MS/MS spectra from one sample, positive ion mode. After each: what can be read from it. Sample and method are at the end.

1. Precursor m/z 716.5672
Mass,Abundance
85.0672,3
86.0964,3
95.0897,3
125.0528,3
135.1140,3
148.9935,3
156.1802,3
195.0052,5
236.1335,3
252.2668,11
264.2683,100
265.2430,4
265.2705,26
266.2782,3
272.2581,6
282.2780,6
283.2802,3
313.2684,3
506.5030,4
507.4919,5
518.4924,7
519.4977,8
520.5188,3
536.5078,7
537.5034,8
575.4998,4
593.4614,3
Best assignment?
Likely formula C40H77NO9 ([M+H]+, ion C40H78NO9+). A better scan would help confirm this. Estimated probability 0.92. Elutes at 14.0 min.
Peaks: m/z 264.2683 C18H34N+; m/z 272.2581 C16H34NO2+; m/z 282.2780 C18H36NO+; m/z 507.4919 C37H63+; m/z 518.4924 C34H64NO2+; m/z 537.5034 C38H65O+

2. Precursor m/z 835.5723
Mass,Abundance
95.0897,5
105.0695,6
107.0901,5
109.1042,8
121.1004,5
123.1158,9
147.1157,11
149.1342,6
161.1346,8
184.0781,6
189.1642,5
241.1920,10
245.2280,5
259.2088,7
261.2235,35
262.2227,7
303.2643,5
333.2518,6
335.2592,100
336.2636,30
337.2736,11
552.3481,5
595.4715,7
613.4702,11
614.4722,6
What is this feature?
Low-mass fragments fit 121.1004 C9H13+, 105.0695 C8H9+. Elutes at 14.3 min.

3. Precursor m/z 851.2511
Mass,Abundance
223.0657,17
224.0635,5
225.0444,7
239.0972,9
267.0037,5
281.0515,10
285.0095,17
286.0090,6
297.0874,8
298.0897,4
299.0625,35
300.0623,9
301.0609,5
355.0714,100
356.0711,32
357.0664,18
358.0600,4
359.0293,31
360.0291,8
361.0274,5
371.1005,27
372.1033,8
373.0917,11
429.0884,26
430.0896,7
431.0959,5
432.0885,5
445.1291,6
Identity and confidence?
Reads as siloxane background ion. Estimated probability 0.95. Elutes at 16.5 min.

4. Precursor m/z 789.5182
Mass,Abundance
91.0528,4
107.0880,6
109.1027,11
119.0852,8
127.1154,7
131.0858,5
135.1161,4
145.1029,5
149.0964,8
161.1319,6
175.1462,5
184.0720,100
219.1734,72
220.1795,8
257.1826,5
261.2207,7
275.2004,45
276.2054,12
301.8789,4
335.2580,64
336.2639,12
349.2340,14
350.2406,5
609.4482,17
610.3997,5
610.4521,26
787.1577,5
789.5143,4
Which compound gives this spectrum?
Low-mass fragments fit 161.1319 C12H17+, 149.0964 C10H13O+, 119.0852 C9H11+. Elutes at 12.4 min.

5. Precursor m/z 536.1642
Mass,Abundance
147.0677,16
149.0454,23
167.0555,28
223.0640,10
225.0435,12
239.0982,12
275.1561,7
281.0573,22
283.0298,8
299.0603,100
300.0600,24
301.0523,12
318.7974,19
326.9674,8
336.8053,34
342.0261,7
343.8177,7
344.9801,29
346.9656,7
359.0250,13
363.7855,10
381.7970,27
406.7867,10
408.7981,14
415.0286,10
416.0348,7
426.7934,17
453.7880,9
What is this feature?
Reads as siloxane background ion. A better scan would help confirm this. Estimated probability 0.84. Elutes at 16.6 min.

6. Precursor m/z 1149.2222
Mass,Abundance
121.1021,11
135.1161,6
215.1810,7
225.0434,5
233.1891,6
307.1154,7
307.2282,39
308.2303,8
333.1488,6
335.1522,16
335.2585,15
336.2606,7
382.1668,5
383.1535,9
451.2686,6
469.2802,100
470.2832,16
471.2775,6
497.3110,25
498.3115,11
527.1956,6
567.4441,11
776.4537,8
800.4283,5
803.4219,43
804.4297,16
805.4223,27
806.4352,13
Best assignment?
Low-mass fragments fit 135.1161 C10H15+, 121.1021 C9H13+. Elutes at 13.5 min.

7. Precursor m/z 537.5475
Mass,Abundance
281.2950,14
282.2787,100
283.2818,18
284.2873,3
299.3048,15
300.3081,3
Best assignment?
Tentative formulas, best first: C33H69N4O+ (71% of fragment height). Elutes at 14.5 min.

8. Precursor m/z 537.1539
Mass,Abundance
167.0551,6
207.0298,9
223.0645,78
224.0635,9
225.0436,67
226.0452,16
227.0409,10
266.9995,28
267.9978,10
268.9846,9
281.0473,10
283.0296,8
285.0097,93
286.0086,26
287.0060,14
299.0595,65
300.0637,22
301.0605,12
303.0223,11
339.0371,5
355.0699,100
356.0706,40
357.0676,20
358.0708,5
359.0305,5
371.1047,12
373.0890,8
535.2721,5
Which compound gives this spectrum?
Reads as siloxane background ion. Estimated probability 0.95. Elutes at 12.2 min.

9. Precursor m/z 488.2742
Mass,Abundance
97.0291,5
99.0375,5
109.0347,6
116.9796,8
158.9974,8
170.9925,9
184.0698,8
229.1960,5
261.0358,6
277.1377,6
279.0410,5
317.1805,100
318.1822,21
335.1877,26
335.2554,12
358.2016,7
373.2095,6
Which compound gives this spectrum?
Low-mass fragments fit 97.0291 C5H5O2+. Tentative formulas, best first: C22H44NNaO7P+ (83% of fragment height). Elutes at 12.9 min.

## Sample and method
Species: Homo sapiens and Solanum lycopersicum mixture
Mass spectrometer: maXis
Sample: extract: 70/30 methanol/water, SPE Oasis HLB; serum percent: 75; material: mixture of human serum (NIST SRM 1950), human fecal extracts and tomato seedling extract
Study: Gradient benchmark dataset for ordination methods (q-TOF data only)
Repository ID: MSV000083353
